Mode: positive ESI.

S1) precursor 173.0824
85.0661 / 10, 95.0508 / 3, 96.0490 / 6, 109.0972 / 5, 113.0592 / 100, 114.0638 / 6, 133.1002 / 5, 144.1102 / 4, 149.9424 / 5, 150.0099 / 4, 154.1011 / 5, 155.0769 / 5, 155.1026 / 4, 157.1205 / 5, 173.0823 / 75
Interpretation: Ion formula probably C8H13O4+. This scan alone may not settle the call. (p = 0.77). Retention 2.5 min.
Assigned peaks: 85.0661: C5H9O+ (loss of C3H4O3); 113.0592: C6H9O2+ (loss of C2H4O2); 173.0823: C8H13O4+ precursor

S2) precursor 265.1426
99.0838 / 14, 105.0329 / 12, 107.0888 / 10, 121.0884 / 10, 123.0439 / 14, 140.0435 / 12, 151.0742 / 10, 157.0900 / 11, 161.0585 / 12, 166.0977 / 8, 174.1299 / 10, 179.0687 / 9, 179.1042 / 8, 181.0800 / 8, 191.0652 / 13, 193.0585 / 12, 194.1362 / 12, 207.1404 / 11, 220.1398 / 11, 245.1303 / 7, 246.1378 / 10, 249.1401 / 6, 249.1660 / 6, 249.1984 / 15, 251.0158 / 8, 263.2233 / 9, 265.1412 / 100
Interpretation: Ion formula probably C15H21O4+. Retention 3.8 min.

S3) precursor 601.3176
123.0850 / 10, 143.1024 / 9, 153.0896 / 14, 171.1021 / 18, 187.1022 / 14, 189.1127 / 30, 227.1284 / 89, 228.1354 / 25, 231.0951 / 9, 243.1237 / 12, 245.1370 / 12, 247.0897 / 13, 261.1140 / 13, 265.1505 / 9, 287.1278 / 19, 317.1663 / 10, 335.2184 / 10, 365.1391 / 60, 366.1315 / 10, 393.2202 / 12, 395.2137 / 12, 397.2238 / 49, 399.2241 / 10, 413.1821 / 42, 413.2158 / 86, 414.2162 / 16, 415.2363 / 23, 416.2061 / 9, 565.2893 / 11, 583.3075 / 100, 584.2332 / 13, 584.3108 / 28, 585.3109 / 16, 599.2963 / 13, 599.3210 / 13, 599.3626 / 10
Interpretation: Ion formula probably C30H49O12+. (p = 0.53). Retention 5.1 min.
Assigned peaks: 153.0896: C9H13O2+; 171.1021: C9H15O3+; 189.1127: C9H17O4+; 227.1284: C12H19O4+; 243.1237: C12H19O5+; 245.1370: C12H21O5+; 261.1140: C15H17O4+; 287.1278: C17H19O4+; 335.2184: C20H31O4+; 397.2238: C21H33O7+; 399.2241: C17H35O10+; 413.1821: C20H29O9+; 413.2158: C21H33O8+; 415.2363: C21H35O8+; 583.3075: C30H47O11+ (loss of H2O)

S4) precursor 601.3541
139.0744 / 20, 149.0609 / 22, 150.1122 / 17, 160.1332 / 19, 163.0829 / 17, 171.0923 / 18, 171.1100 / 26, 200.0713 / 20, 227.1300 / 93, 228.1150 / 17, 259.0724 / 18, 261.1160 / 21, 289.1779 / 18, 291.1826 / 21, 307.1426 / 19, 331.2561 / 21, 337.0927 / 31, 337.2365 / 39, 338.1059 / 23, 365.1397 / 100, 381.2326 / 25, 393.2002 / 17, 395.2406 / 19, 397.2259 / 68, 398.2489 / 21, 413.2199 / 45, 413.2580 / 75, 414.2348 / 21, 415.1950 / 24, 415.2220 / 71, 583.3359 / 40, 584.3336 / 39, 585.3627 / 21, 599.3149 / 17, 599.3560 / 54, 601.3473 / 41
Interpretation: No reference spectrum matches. No formula scored well. Mass differences fit NH3 to 584.3336. Low-mass fragments fit 150.1122 C6H16NO3+. Retention 5.6 min.

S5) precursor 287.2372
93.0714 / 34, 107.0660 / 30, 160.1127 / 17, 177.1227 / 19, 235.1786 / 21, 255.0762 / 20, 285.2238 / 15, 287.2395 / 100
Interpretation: Ion formula probably C20H31O+. Retention 7.5 min.

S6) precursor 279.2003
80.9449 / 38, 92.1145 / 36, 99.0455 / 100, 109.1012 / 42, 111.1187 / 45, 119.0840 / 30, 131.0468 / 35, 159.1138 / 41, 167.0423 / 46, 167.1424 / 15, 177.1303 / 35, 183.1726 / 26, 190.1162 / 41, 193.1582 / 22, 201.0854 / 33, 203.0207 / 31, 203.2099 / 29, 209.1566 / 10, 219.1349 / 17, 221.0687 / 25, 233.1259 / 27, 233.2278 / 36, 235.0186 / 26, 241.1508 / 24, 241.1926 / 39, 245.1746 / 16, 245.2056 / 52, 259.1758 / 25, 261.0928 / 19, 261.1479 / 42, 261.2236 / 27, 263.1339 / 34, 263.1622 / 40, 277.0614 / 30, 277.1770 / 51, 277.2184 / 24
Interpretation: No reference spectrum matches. No formula scored well. Low-mass fragments fit 111.1187 C8H15+. Retention 5.1 min.

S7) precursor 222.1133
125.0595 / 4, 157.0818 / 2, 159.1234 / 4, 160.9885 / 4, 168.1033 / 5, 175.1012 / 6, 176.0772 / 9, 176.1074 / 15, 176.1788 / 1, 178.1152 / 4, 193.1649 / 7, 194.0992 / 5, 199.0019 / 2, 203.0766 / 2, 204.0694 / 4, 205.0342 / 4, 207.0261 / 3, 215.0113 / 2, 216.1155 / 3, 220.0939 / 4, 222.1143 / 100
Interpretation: Ion formula probably C12H16NO3+. This scan alone may not settle the call. Retention 3.4 min.

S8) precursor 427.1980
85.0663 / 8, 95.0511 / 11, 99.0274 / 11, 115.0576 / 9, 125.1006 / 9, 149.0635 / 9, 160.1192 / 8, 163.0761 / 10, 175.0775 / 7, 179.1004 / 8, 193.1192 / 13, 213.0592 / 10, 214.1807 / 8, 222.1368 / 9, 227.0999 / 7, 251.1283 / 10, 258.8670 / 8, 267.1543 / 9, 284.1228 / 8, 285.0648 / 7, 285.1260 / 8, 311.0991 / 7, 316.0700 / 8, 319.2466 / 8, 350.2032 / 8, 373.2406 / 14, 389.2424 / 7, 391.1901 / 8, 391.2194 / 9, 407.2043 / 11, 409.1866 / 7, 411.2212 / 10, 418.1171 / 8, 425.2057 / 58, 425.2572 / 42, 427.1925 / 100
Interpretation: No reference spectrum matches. No formula scored well. Mass differences fit H2O to 409.1866, HCl to 391.2194. Low-mass fragments fit 85.0663 C5H9O+. Retention 3.9 min.

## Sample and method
Sample origin: Homo sapiens
Mass spectrometer: maXis
Extract: 80% methanol
Clinical group: deceased
Treatment: decomposition of donor body outdoors
Method: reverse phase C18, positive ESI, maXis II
Material: skin swab
Study: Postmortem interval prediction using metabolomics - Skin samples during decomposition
